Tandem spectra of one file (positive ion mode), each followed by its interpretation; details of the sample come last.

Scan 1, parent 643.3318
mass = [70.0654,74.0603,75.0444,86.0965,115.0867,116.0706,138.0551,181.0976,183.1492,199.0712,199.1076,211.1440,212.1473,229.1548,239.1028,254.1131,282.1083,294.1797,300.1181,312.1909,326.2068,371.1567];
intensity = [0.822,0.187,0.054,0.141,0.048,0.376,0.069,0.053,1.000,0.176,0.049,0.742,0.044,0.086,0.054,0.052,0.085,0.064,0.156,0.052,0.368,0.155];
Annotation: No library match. No formula scored well. Fragments with one fitting formula: 138.0551 C7H8NO2+, 116.0706 C5H10NO2+, 86.0965 C5H12N+, 75.0444 C3H7O2+, 74.0603 C3H8NO+, 70.0654 C4H8N+. RT = 2.6 min

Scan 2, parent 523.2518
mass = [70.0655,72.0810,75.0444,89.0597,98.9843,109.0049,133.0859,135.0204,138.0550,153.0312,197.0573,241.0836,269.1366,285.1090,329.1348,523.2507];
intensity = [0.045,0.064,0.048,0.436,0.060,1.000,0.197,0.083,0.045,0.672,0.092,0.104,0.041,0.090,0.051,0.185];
assignment = ["","","C3H7O2+","C4H9O2+","H4O4P+","C2H6O3P+","","C4H8O3P+","","C4H10O4P+","C6H14O5P+","C8H18O6P+","","C10H22O7P+","C12H26O8P+","precursor"]
Annotation: Best ion formula, uncertain: C20H44O13P+. (p = 0.71). RT = 2.4 min.
Candidates for C20H43O13P [M+H]+, with the chance of each: O=P(O)(O)CCOCCOCCOCCOCCOCCOCCOCCOCCOCCO (in silico): 22%; something else: 78%

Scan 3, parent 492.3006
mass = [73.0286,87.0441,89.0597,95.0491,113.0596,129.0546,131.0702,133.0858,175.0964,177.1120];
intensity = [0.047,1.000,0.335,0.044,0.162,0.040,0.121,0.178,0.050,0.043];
assignment = ["C3H5O2+","C4H7O2+","C4H9O2+","C6H7O+","C6H9O2+","C6H9O3+","C6H11O3+","","C8H15O4+","C8H17O4+"]
Annotation: Tentatively OCCOCCOCCOCCOCCOOCCOCCOCCOCCOCCO or a related isomer (C20H42O12, [M+NH4]+). (p = 0.52). RT = 2.6 min.
Candidates for C20H42O12 [M+NH4]+, with the chance of each: OCCOCCOCCOCCOCCOOCCOCCOCCOCCOCCO: 20%; something else: 80%

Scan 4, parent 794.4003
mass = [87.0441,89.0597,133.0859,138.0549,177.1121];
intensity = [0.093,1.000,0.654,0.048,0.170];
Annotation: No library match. No formula scored well. Fragments with one fitting formula: 89.0597 C4H9O2+, 87.0441 C4H7O2+. RT = 2.6 min

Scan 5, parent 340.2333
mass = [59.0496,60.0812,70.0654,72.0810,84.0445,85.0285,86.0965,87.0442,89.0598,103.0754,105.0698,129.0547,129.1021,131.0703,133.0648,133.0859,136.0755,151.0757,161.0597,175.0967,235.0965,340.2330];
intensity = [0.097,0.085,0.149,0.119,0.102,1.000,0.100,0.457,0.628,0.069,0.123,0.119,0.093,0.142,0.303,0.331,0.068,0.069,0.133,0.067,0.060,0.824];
assignment = ["C3H7O+","C3H10N+","C4H8N+","C4H10N+","C4H6NO+","C4H5O2+","C5H12N+","C4H7O2+","C4H9O2+","C5H11O2+","C8H9+","C6H9O3+","","C6H11O3+","C9H9O+","","C8H10NO+","C9H11O2+","C10H9O2+","C8H15O4+","","precursor"]
Annotation: Best ion formula, uncertain: C15H34NO7+. Another ion of the same compound would help confirm this. (p = 0.70). RT = 2.5 min

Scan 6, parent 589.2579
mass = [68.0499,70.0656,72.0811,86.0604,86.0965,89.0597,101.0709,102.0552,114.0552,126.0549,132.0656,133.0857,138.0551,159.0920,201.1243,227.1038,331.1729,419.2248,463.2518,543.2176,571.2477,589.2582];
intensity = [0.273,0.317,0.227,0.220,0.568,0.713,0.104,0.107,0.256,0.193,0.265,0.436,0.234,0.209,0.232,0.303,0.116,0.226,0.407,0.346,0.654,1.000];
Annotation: Best ion formula, uncertain: C29H38N3O10+. What was isolated is the M+1 isotope of that ion. (p = 0.51). RT = 2.6 min

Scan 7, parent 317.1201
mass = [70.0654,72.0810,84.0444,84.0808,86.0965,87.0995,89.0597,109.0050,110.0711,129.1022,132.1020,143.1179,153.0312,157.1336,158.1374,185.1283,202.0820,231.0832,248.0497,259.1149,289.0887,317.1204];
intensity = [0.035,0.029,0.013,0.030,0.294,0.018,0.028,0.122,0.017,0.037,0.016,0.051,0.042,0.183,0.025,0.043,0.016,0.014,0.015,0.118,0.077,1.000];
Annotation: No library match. No formula scored well. Mass differences fit C2H4 to 289.0887. Fragments with one fitting formula: 143.1179 C7H15N2O+, 132.1020 C6H14NO2+, 129.1022 C6H13N2O+, 110.0711 C5H8N3+, 89.0597 C4H9O2+, 86.0965 C5H12N+, 84.0808 C5H10N+, 72.0810 C4H10N+, 70.0654 C4H8N+. RT = 2.6 min

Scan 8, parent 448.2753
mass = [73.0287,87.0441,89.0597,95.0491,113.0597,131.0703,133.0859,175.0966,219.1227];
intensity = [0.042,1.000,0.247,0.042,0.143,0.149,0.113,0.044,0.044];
assignment = ["C3H5O2+","C4H7O2+","C4H9O2+","C6H7O+","C6H9O2+","C6H11O3+","","C8H15O4+","C10H19O5+"]
Annotation: Best ion formula, uncertain: C18H42NO11+. (p = 0.66). RT = 2.5 min

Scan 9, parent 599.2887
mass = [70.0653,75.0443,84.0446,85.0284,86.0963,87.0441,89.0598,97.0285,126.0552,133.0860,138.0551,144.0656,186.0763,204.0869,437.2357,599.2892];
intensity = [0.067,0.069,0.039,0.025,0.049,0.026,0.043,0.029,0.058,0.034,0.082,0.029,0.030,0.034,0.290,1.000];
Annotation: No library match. No formula scored well. Mass differences fit C6H10O5 to 437.2357. Fragments with one fitting formula: 144.0656 C6H10NO3+, 138.0551 C7H8NO2+, 126.0552 C6H8NO2+, 97.0285 C5H5O2+, 89.0598 C4H9O2+, 87.0441 C4H7O2+, 86.0963 C5H12N+, 85.0284 C4H5O2+, 84.0446 C4H6NO+, 75.0443 C3H7O2+, 70.0653 C4H8N+. RT = 2.5 min

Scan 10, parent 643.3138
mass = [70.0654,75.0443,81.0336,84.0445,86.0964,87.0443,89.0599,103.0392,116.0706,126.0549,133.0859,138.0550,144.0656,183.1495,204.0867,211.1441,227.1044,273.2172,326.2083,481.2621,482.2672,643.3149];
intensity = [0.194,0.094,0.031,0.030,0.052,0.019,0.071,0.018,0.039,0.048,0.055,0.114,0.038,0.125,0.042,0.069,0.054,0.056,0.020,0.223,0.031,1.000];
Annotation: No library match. No formula scored well. Mass differences fit C6H10O5 to 481.2621. Fragments with one fitting formula: 144.0656 C6H10NO3+, 138.0550 C7H8NO2+, 126.0549 C6H8NO2+, 116.0706 C5H10NO2+, 103.0392 C4H7O3+, 89.0599 C4H9O2+, 87.0443 C4H7O2+, 86.0964 C5H12N+, 84.0445 C4H6NO+, 81.0336 C5H5O+, 75.0443 C3H7O2+, 70.0654 C4H8N+. RT = 2.5 min

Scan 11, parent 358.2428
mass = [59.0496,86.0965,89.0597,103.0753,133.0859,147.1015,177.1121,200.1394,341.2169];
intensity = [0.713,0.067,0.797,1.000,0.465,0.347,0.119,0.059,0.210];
assignment = ["C3H7O+","","C4H9O2+","C5H11O2+","","C7H15O3+","C8H17O4+","","C15H33O8+"]
Annotation: [M+NH4]+ of C15H32O8, probably COCCOCCOCCOCCOCCOCCOCCO. (p = 0.74). RT = 2.6 min.
Candidates for C15H32O8 [M+NH4]+, with the chance of each: COCCOCCOCCOCCOCCOCCOCCO: 74%; something else: 26%

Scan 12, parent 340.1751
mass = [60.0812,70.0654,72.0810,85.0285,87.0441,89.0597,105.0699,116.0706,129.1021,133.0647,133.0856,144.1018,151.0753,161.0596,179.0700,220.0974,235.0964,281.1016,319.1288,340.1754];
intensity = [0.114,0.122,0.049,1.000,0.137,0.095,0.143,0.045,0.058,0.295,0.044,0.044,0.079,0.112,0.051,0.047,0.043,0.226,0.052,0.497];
assignment = ["C3H10N+","C4H8N+","C4H10N+","C4H5O2+","C4H7O2+","C4H9O2+","C8H9+","C5H10NO2+","","C9H9O+","","C7H14NO2+","C9H11O2+","C10H9O2+","C10H11O3+","C12H14NO3+","C13H15O4+","C14H17O6+","","precursor"]
Annotation: A weak lead: CAR 10:4;O2, C17H25NO6, [M+H]+. (p = 0.52). RT = 2.6 min

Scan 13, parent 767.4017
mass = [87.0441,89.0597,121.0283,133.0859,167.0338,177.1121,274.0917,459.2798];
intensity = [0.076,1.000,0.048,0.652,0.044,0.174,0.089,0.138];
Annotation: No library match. No formula scored well. Fragments with one fitting formula: 89.0597 C4H9O2+, 87.0441 C4H7O2+. RT = 2.4 min

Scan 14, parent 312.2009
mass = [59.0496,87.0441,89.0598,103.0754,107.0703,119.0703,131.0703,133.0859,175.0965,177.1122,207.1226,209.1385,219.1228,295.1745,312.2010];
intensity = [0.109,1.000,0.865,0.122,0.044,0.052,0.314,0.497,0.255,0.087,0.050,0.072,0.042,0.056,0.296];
assignment = ["C3H7O+","C4H7O2+","C4H9O2+","C5H11O2+","C4H11O3+","C5H11O3+","C6H11O3+","","","C8H17O4+","C9H19O5+","C9H21O5+","C10H19O5+","C13H27O7+","precursor"]
Annotation: Likely formula C13H26O7 ([M+NH4]+, ion C13H30NO7+). (p = 0.80). RT = 2.5 min.
Candidates for C13H26O7 [M+NH4]+, with the chance of each: COCCOCCOCCOCCOCCC(=O)OC: 29%; OCCOCCOCCOCCOCCOCC1CO1: 4%; COCCOCCOCCOCCOCCOCC=O: 4%; something else: 63%

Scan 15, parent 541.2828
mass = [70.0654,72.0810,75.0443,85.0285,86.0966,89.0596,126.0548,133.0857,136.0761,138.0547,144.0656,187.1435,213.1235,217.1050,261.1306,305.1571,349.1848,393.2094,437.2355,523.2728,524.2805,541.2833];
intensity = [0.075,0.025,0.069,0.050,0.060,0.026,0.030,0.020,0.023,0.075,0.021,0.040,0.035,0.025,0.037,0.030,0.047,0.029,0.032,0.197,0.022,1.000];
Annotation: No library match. No formula scored well. Mass differences fit H2O to 523.2728. Fragments with one fitting formula: 144.0656 C6H10NO3+, 136.0761 C8H10NO+, 89.0596 C4H9O2+, 86.0966 C5H12N+, 85.0285 C4H5O2+, 75.0443 C3H7O2+, 72.0810 C4H10N+, 70.0654 C4H8N+. RT = 2.7 min

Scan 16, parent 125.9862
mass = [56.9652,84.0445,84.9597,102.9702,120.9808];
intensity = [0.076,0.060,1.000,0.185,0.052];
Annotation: Probably not a sample metabolite as such: calcium adduct ion, CaC3H4NO2+. (p = 0.65). RT = 2.5 min

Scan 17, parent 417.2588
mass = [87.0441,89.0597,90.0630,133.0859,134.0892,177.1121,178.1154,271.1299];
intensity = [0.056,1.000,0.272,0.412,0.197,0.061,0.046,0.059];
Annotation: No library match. Candidate ion formulas, none certain: C20H37N2O7+ 0.40. Fragments with one fitting formula: 89.0597 C4H9O2+, 87.0441 C4H7O2+. RT = 2.6 min

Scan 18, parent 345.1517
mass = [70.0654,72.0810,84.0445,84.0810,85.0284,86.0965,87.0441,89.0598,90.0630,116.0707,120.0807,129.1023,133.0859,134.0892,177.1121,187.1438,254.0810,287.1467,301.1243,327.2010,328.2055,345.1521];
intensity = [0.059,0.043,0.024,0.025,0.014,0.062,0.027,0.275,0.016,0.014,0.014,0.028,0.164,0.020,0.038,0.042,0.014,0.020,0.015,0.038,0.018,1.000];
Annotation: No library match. Candidate ion formulas, none certain: C12H21N6O6+ 0.14. Fragments with one fitting formula: 129.1023 C6H13N2O+, 120.0807 C8H10N+, 116.0707 C5H10NO2+, 89.0598 C4H9O2+, 87.0441 C4H7O2+, 86.0965 C5H12N+, 85.0284 C4H5O2+, 84.0810 C5H10N+, 84.0445 C4H6NO+, 72.0810 C4H10N+, 70.0654 C4H8N+. RT = 2.5 min

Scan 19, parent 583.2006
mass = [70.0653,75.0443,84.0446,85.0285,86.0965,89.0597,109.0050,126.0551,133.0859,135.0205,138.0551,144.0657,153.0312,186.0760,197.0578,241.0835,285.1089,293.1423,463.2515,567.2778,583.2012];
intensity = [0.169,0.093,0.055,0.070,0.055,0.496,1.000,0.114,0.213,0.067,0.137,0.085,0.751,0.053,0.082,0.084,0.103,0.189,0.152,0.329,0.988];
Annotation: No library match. No formula scored well. Fragments with one fitting formula: 144.0657 C6H10NO3+, 138.0551 C7H8NO2+, 126.0551 C6H8NO2+, 89.0597 C4H9O2+, 86.0965 C5H12N+, 85.0285 C4H5O2+, 84.0446 C4H6NO+, 75.0443 C3H7O2+, 70.0653 C4H8N+. RT = 2.5 min

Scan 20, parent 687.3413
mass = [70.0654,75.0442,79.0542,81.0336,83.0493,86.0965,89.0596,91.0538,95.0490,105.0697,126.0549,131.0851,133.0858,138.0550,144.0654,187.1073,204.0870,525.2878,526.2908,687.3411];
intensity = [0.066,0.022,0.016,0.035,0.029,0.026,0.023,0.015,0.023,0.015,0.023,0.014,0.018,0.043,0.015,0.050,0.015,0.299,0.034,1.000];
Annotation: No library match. No formula scored well. Mass differences fit C6H10O5 to 525.2878. Fragments with one fitting formula: 138.0550 C7H8NO2+, 126.0549 C6H8NO2+, 105.0697 C8H9+, 95.0490 C6H7O+, 89.0596 C4H9O2+, 86.0965 C5H12N+, 83.0493 C5H7O+, 81.0336 C5H5O+, 79.0542 C6H7+, 75.0442 C3H7O2+, 70.0654 C4H8N+. RT = 2.7 min

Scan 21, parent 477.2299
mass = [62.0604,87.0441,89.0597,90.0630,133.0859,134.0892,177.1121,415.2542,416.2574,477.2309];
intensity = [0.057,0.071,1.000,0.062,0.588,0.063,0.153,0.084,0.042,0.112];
assignment = ["C2H8NO+","C4H7O2+","C4H9O2+","","","","C8H17O4+","","","precursor"]
Annotation: Best ion formula, uncertain: C21H34N4NaO7+. Another ion of the same compound would help confirm this. (p = 0.72). RT = 2.5 min

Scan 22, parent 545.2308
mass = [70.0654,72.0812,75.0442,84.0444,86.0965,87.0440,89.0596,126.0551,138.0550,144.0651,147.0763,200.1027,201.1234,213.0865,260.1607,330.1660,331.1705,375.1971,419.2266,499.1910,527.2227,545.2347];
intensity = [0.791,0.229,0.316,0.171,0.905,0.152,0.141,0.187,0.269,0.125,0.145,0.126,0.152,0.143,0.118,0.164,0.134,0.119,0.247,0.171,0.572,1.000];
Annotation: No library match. Candidate ion formulas, none certain: C28H37N2O7S+ 0.36; C22H38N2NaO12+ 0.13. Mass differences fit C2H6O to 499.1910. Fragments with one fitting formula: 147.0763 C5H11N2O3+, 144.0651 C6H10NO3+, 138.0550 C7H8NO2+, 126.0551 C6H8NO2+, 89.0596 C4H9O2+, 87.0440 C4H7O2+, 86.0965 C5H12N+, 84.0444 C4H6NO+, 75.0442 C3H7O2+, 72.0812 C4H10N+, 70.0654 C4H8N+. RT = 2.5 min

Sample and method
Organism or sample type: Homo sapiens
MS platform: Q Exactive
Study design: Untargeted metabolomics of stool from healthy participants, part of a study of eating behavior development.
Clinical group: healthy
Extract: ethanol-water (9:1)
Method: C18 RP-UHPLC, Q Exactive, positive mode
Material: stool
Dataset: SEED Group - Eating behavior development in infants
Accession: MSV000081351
